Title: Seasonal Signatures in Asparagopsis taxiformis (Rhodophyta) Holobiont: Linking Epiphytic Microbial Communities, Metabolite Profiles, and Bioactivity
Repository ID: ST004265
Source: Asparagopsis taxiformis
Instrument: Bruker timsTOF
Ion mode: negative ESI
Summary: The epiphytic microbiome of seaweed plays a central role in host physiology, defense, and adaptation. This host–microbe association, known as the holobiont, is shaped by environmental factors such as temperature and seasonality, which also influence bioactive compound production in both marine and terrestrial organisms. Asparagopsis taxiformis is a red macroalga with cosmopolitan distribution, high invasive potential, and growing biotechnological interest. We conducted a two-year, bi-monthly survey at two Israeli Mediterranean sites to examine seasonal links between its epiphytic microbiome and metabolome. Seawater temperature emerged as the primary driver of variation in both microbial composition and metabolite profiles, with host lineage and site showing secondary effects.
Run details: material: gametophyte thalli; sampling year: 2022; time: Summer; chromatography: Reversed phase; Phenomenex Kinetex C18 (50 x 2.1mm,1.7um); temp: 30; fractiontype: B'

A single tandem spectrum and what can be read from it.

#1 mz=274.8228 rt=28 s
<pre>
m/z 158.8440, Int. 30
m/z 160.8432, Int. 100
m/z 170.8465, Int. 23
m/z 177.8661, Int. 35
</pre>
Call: Reads as inorganic or metal-containing ion.
